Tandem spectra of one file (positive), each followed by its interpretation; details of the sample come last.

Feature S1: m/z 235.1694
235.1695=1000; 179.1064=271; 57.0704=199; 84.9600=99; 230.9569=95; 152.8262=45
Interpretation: Likely formula C15H22O2 ([M+H]+, ion C15H23O2+). RT 6.2 min.
Possible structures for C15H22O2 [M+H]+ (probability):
- 0.39 3,5-Ditert-butyl-4-hydroxybenzaldehyde, CC(C)(C)c1cc(C=O)cc(C(C)(C)C)c1O
- 0.09 3,5-Di-tert-butylsalicylaldehyde, CC(C)(C)c1cc(C=O)c(O)c(C(C)(C)C)c1
- 0.06 1-(4-butoxyphenyl)pentan-1-one, CCCCOc1ccc(C(=O)CCCC)cc1
- 0.46 other
Annotated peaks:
- 57.0704 = C4H9+
- 179.1064 = C11H15O2+ (loss of C4H8)
- 235.1695 = C15H23O2+ (precursor)

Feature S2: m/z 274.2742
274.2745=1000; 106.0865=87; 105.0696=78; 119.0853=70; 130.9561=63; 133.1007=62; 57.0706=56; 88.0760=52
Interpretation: Composition C16H36NO2+; not identified further. RT 6.3 min.

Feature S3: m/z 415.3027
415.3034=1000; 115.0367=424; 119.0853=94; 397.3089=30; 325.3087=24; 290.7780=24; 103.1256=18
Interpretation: Low-mass fragments fit 119.0853 C9H11+. RT 6.3 min.

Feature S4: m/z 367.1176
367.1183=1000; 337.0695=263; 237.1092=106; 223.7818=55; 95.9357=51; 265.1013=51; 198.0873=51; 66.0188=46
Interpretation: Composition C21H19O6+; not identified further. A better scan would help confirm this. RT 6.4 min.

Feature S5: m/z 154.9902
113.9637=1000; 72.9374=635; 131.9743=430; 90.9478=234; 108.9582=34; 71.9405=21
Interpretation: Likely inorganic or metal-containing ion. RT 6.7 min.

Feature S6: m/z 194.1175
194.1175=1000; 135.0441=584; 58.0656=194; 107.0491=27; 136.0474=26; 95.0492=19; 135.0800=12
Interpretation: Tentatively (4-carboxyphenyl)methyl-trimethylazanium, C[N+](C)(C)Cc1ccc(C(=O)O)cc1 (C11H16NO2, [M]+). RT 6.7 min.
Possible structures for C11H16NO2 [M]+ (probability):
- 0.58 (4-carboxyphenyl)methyl-trimethylazanium, C[N+](C)(C)Cc1ccc(C(=O)O)cc1
- 0.06 (3-carboxyphenyl)methyl-trimethylazanium, C[N+](C)(C)Cc1cccc(C(=O)O)c1
- 0.36 other
Annotated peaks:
- 58.0656 = C3H8N+
- 107.0491 = C7H7O+ (loss of C4H9NO)
- 135.0441 = C8H7O2+ (loss of C3H9N)
- 194.1175 = C11H16NO2+ (precursor)

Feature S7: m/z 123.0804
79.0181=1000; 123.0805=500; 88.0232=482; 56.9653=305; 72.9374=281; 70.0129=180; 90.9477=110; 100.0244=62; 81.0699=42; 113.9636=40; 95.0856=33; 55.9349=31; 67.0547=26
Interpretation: Likely formula C8H10O ([M+H]+, ion C8H11O+). RT 6.7 min.

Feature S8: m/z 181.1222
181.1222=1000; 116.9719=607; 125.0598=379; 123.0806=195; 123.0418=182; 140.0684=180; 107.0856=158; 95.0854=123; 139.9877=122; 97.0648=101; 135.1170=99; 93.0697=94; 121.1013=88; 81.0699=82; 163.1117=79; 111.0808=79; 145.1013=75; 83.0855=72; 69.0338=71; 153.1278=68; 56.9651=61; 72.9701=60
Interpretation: Likely formula C11H16O2 ([M+H]+, ion C11H17O2+). RT 6.7 min.
Annotated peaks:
- 69.0338 = C4H5O+
- 81.0699 = C6H9+
- 83.0855 = C6H11+ (loss of C5H6O2)
- 93.0697 = C7H9+ (loss of C4H8O2)
- 95.0854 = C7H11+ (loss of C4H6O2)
- 97.0648 = C6H9O+ (loss of C5H8O)
- 107.0856 = C8H11+ (loss of C3H6O2)
- 111.0808 = C7H11O+ (loss of C4H6O)
- 121.1013 = C9H13+ (loss of C2H4O2)
- 123.0806 = C8H11O+ (loss of C3H6O)
- 125.0598 = C7H9O2+ (loss of C4H8)
- 135.1170 = C10H15+ (loss of CH2O2)
- 145.1013 = C11H13+ (loss of 2 H2O)
- 153.1278 = C10H17O+ (loss of CO)
- 163.1117 = C11H15O+ (loss of H2O)
- 181.1222 = C11H17O2+ (precursor)

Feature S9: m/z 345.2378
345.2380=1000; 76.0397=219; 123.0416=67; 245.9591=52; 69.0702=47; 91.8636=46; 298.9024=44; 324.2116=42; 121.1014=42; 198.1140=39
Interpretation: Low-mass fragments fit 121.1014 C9H13+, 76.0397 C2H6NO2+, 69.0702 C5H9+. RT 6.8 min.

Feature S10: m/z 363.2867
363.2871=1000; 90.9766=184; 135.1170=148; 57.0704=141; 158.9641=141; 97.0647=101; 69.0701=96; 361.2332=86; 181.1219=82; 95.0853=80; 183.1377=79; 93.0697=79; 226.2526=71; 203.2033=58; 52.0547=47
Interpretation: Ion formula probably C21H40NaO3+. This ion alone may not settle the call. RT 7.0 min.
Annotated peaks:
- 57.0704 = C4H9+
- 69.0701 = C5H9+
- 93.0697 = C7H9+
- 95.0853 = C7H11+
- 97.0647 = C6H9O+
- 135.1170 = C10H15+
- 181.1219 = C11H17O2+
- 183.1377 = C11H19O2+
- 363.2871 = C21H40NaO3+ (precursor)

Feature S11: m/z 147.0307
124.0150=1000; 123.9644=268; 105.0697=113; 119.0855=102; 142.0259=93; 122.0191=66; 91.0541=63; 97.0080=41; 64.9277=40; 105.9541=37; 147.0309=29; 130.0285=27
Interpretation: Unknown. RT 7.0 min.

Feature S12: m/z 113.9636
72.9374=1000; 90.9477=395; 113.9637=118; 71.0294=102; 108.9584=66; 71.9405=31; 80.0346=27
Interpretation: Probably not a sample metabolite as such: iron adduct ion, FeC2H4NO+. RT 7.1 min.

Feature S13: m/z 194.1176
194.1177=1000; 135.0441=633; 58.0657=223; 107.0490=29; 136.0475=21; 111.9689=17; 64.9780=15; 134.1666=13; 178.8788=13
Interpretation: Tentatively (4-carboxyphenyl)methyl-trimethylazanium, C[N+](C)(C)Cc1ccc(C(=O)O)cc1 (C11H16NO2, [M]+). RT 7.2 min.
Possible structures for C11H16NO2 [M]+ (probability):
- 0.58 (4-carboxyphenyl)methyl-trimethylazanium, C[N+](C)(C)Cc1ccc(C(=O)O)cc1
- 0.06 (3-carboxyphenyl)methyl-trimethylazanium, C[N+](C)(C)Cc1cccc(C(=O)O)c1
- 0.36 other
Annotated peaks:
- 58.0657 = C3H8N+
- 107.0490 = C7H7O+ (loss of C4H9NO)
- 135.0441 = C8H7O2+ (loss of C3H9N)
- 194.1177 = C11H16NO2+ (precursor)

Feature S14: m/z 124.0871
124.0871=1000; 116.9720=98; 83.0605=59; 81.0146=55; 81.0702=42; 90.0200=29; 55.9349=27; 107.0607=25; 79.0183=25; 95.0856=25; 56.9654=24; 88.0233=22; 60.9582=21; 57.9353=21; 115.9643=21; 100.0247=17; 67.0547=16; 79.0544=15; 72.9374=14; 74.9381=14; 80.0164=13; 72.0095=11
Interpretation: Composition C6H10N3+; not identified further. RT 7.2 min.

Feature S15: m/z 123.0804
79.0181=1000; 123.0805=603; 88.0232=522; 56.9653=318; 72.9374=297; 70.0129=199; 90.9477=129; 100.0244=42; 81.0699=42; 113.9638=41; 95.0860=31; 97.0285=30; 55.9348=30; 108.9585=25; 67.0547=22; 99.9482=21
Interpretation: Likely formula C8H10O ([M+H]+, ion C8H11O+). RT 7.3 min.

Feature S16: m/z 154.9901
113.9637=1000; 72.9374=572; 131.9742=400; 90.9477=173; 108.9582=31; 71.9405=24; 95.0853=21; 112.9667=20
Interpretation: Likely inorganic or metal-containing ion. RT 7.3 min.

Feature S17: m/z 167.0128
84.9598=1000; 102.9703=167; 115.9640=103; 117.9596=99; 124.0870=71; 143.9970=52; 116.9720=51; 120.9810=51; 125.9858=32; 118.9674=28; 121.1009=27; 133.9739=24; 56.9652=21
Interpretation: Likely inorganic or metal-containing ion. RT 7.3 min.

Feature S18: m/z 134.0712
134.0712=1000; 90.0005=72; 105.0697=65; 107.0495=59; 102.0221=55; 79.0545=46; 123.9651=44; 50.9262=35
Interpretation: Ion formula probably C7H8N3+. A better scan would help confirm this. RT 7.4 min.

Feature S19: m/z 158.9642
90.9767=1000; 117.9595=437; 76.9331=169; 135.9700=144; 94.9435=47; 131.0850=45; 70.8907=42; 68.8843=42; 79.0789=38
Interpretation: Likely inorganic or metal-containing ion. RT 7.4 min.

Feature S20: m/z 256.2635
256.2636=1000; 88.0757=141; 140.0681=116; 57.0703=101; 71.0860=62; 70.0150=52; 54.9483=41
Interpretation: [M+H]+ of C16H33NO; probably Palmitamide, CCCCCCCCCCCCCCCC(N)=O or a near isomer. RT 7.5 min.
Possible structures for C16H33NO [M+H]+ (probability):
- 0.87 Palmitamide, CCCCCCCCCCCCCCCC(N)=O
- 0.13 other
Annotated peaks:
- 57.0703 = C4H9+
- 71.0860 = C5H11+
- 88.0757 = C4H10NO+
- 256.2636 = C16H34NO+ (precursor)

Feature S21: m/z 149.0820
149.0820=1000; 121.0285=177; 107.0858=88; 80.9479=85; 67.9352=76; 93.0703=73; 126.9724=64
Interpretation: Ion formula probably C7H9N4+. A better scan would help confirm this. RT 7.6 min.

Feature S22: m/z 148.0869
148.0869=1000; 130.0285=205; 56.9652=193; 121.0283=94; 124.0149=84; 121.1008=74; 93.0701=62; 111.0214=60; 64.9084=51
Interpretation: Ion formula probably C8H10N3+. A better scan would help confirm this. RT 7.6 min.

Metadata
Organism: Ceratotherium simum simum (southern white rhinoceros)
Mass spectrometer: Q Exactive
Sample: sex: female; setting: zoo; method: C18 reverse phase, positive ESI, Q Exactive; material: feces; extract: methanol-water (1:1); latitude and longitude as deposited: 32.88 N, 117.23 W; health: healthy
Project: SD Zoo - Rhino fecal samples 2019
